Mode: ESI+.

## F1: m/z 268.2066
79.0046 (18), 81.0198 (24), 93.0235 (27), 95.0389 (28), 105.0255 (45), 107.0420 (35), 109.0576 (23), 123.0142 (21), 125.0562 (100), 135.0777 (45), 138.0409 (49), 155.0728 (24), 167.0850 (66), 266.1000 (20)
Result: No confident match or formula. Observed at 271 s.

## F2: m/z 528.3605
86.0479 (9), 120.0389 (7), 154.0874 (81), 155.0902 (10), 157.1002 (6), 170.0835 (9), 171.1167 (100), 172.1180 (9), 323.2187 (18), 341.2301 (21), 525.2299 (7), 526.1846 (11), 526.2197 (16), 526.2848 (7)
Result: Small ions: 171.1167 C13H15+, 154.0874 C8H12NO2+. Observed at 217 s.

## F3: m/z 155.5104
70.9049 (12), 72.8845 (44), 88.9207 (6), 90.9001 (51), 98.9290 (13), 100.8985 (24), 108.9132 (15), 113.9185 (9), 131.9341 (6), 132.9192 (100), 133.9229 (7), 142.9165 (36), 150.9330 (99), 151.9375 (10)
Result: Reads as inorganic or metal-containing ion. Observed at 598 s.

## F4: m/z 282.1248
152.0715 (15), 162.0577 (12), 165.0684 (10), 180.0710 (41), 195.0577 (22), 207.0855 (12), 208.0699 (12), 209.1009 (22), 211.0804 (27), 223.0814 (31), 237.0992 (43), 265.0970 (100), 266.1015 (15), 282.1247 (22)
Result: Neutral losses: NH3 to 265.0970. Small ions: 152.0715 C8H10NO2+. Observed at 122 s.

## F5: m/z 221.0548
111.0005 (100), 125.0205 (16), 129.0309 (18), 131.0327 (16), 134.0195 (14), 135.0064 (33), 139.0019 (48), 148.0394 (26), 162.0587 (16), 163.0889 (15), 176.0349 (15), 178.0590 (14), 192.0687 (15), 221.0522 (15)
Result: Formula candidates: C8H11F2N2OS+ 0.20. Observed at 220 s.

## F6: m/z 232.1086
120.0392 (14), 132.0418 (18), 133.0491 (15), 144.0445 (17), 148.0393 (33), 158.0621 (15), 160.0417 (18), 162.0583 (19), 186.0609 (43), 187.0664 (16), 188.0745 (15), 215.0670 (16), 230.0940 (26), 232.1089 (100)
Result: Best ion formula, uncertain: C12H14N3O2+. Much of the strong signal is not assigned to this ion. Observed at 143 s.

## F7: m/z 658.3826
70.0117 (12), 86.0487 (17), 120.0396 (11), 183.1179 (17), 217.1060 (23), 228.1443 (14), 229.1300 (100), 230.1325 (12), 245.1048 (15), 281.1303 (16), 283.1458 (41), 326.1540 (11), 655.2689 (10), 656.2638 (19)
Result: Unknown. Observed at 232 s.

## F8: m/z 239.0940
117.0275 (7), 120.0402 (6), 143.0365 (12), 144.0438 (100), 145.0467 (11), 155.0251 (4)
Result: Formula candidates: C13H11N4O+ 0.38. Observed at 164 s.

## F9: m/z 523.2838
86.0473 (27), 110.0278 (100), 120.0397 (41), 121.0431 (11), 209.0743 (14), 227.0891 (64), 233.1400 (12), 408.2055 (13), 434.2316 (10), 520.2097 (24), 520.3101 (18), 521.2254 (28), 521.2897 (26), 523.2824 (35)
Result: Unknown. Observed at 189 s.

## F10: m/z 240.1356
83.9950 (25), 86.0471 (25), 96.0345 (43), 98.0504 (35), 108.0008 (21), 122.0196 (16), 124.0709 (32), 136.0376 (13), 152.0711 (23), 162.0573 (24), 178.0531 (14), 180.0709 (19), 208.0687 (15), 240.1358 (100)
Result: Small ions: 152.0711 C8H10NO2+. Observed at 76 s.

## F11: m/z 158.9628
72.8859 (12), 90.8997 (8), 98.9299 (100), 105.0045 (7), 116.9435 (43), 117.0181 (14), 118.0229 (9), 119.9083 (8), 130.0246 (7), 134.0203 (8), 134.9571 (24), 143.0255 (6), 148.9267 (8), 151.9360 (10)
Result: Reads as inorganic or metal-containing ion. This scan alone may not settle the call. Observed at 598 s.

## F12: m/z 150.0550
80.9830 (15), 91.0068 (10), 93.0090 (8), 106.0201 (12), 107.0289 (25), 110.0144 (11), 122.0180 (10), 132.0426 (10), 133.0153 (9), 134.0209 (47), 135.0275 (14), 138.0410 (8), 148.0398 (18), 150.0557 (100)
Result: Best ion formula, uncertain: C8H8NO2+. Much of the strong signal is not assigned to this ion. Observed at 139 s.

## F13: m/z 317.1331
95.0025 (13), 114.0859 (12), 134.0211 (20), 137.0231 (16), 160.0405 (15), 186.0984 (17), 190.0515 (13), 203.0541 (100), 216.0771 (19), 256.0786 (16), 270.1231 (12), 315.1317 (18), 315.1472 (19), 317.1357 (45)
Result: Best ion formula, uncertain: C17H21N2O2S+. Observed at 226 s.

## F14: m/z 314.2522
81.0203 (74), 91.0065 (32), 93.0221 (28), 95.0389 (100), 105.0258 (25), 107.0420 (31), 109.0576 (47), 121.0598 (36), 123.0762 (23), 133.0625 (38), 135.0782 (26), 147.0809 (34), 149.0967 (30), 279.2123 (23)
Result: No confident match or formula. Observed at 271 s.

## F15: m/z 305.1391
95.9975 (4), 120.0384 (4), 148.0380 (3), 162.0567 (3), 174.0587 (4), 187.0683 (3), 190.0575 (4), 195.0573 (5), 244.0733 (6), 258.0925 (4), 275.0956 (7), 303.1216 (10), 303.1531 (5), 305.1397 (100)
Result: Best ion formula, uncertain: C17H21O5+. This scan alone may not settle the call. Observed at 117 s.

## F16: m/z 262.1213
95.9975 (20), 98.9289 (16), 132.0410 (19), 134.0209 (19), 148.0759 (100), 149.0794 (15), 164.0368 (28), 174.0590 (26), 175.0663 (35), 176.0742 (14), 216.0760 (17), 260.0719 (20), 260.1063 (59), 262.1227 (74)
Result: Formula candidates: C11H21NO4P+ 0.27. Observed at 80 s.

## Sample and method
Organism or sample type: Paenibacillus peoriae
MS platform: impact HD
Time: day 0
Extract: 50% methanol in water
Material: ground coffee culture extract
Dataset: Paenibacillus and Pseudomonas | coffee culture | MS POS
